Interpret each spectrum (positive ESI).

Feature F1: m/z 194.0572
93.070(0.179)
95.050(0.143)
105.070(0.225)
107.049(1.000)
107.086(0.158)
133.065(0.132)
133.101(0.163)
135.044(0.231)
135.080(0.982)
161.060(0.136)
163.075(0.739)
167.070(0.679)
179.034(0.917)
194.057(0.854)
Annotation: Low-mass fragments fit 95.050 C6H7O+. Formula: undetermined. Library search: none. Eluted at 1.9 min.

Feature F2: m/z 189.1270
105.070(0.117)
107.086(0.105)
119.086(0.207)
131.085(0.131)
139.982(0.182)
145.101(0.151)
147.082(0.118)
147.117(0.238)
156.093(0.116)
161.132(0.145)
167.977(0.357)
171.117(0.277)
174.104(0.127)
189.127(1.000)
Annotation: Precursor loses H2O to 171.117, CO to 161.132, C2H2O to 147.117. Ion formula C13H17O+; adduct and structure open. Eluted at 2.0 min.

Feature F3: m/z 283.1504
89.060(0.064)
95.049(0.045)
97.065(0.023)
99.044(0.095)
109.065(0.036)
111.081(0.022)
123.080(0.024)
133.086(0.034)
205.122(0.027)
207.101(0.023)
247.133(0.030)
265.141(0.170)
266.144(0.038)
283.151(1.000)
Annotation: Precursor loses H2O to 265.141. Best ion formula, uncertain: C13H24NaO5+. This scan alone may not settle the call. Eluted at 1.9 min.

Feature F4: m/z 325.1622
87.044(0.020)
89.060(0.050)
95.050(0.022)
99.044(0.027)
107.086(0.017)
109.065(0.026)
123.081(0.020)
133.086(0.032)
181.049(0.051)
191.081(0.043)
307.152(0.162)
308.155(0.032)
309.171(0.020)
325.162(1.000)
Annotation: Precursor loses H2O to 307.152. Ion C15H26NaO6+, likely [M+Na]+ of C15H26O6; structure open. This scan alone may not settle the call. Eluted at 2.0 min.

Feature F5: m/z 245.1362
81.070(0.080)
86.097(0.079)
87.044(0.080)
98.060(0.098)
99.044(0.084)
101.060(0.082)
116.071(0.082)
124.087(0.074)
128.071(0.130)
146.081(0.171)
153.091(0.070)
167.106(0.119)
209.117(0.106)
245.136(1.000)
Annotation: Low-mass fragments fit 124.087 C6H10N3+, 98.060 C5H8NO+, 86.097 C5H12N+, 81.070 C6H9+. Commonly read as 86.097 (leucine or isoleucine immonium), though other structures fit. Formula: undetermined. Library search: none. Eluted at 2.0 min.

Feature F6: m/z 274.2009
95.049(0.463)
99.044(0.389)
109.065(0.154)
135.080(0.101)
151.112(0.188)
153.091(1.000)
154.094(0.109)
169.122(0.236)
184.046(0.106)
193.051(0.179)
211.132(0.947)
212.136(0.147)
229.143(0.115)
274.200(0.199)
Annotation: Precursor loses C2H7N to 229.143. Ion C14H28NO4+, likely [M+NH4]+ of C14H24O4; structure open. Eluted at 1.9 min.

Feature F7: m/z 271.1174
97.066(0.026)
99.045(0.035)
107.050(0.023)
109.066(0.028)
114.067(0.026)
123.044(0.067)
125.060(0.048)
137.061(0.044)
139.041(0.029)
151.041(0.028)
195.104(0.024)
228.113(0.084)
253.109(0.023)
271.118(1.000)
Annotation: Precursor loses C6H10O4 to 125.060, C6H10O5 to 109.066. Best ion formula, uncertain: C13H19O6+. This ion alone may not settle the call. Eluted at 1.5 min.

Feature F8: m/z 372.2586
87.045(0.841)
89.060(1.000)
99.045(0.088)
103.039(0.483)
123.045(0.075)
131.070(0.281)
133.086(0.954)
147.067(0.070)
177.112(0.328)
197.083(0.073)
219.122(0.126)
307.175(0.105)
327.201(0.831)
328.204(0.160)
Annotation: Precursor loses C2H7N to 327.201. Main product ions: 133.086 C6H13O3+, 89.060 C4H9O2+, 87.045 C4H7O2+. Ion C16H38NO8+, likely [M+NH4]+ of C16H34O8; structure open. Class: Organooxygen compounds. Eluted at 1.9 min.
Possible structures for C16H34O8 [M+NH4]+ (probability): CCOCCOCCOCCOCCOCCOCCOCCO: 0.30; CCC(O)COCCOCCOCCOCCOCCOCCO: 0.05; other: 0.65

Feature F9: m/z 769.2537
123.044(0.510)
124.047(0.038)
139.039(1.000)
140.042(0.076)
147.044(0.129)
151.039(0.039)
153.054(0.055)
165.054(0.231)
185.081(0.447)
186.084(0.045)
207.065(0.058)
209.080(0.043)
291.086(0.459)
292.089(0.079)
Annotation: Best ion formula, uncertain: C35H45O19+. Eluted at 1.8 min.

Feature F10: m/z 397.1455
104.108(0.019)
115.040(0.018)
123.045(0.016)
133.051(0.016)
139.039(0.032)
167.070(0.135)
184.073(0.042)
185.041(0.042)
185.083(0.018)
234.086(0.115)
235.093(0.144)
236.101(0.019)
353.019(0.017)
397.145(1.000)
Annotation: Precursor loses C6H10O5 to 235.093. Ion C17H26NaO9+, likely [M+Na]+ of C17H26O9; structure open. Eluted at 1.8 min.
Possible structures for C17H26O9 [M+Na]+ (probability): Dihydrosyringin, COc1cc(CCCO)cc(OC)c1OC1OC(CO)C(O)C(O)C1O: 0.25; other: 0.75

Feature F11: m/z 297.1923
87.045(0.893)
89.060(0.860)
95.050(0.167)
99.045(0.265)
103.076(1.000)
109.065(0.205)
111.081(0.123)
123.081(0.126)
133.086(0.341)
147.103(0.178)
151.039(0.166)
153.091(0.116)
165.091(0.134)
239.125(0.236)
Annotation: Low-mass fragments fit 133.086 C6H13O3+, 111.081 C7H11O+, 109.065 C7H9O+, 103.076 C5H11O2+, 95.050 C6H7O+, 89.060 C4H9O2+, 87.045 C4H7O2+. Commonly read as 133.086 (polyethylene glycol unit), 89.060 (polyethylene glycol unit), though other structures fit. Candidate ion formulas, none certain: C14H25N4O3+ (89% of fragment height). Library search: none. Eluted at 2.0 min.

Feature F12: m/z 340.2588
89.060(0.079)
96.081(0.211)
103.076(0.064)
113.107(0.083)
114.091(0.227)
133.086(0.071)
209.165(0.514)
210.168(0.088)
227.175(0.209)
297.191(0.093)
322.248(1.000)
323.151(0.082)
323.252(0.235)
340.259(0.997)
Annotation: Precursor loses H2O to 322.248. Tentatively O=C1CCCCCNC(=O)CCCCCNC(=O)CCCCCN1 (C18H33N3O3, [M+H]+). Eluted at 2.0 min.
Possible structures (probability): O=C1CCCCCNC(=O)CCCCCNC(=O)CCCCCN1 as [M+H]+: 0.51; 6-[6-(6-aminohexanoylamino)hexanoylamino]hexanoic acid, NCCCCCC(=O)NCCCCCC(=O)NCCCCCC(=O)O as [M+H-H2O]+: 0.04; other: 0.45

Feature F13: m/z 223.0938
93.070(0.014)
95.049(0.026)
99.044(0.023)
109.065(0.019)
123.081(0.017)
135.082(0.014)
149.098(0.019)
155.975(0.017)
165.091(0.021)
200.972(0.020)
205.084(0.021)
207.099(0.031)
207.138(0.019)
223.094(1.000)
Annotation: Precursor loses H2O to 205.084. Fragments: 165.091 C10H13O2+, 109.065 C7H9O+, 99.044 C5H7O2+, 95.049 C6H7O+. Ion C10H16NaO4+, likely [M+Na]+ of C10H16O4; structure open. Eluted at 1.6 min.

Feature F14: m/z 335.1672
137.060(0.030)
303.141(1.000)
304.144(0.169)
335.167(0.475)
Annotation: Precursor loses CH4O to 303.141. Candidate ion formulas, none certain: C13H28NaO8+ (58% of fragment height); C19H27O3S+ (58% of fragment height). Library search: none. Eluted at 1.7 min.

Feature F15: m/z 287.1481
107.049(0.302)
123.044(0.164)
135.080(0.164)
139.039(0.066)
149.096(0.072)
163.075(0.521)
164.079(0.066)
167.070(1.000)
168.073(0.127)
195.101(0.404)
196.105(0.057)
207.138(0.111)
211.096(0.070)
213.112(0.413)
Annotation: Peaks explained: 213.112 C11H17O4+, 195.101 C11H15O3+, 167.070 C9H11O3+, 135.080 C9H11O+, 123.044 C7H7O2+, 107.049 C7H7O+. Ion C14H23O6+, likely [M+H]+ of C14H22O6; structure open. Eluted at 2.0 min.
Possible structures for C14H22O6 [M+H]+ (probability): COc1cc(CCCO)cc(OC)c1OC(CO)CO: 0.14; other: 0.86

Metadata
Source given for the study: environmental samples
Mass spectrometer: Q Exactive
Study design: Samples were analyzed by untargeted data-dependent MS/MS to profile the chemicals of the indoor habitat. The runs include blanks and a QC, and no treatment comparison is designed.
Setting: roommates apartment
Material: surface swab
Extract: 50% ethanol swab
Study: MS Human Habitat Group 4
Accession: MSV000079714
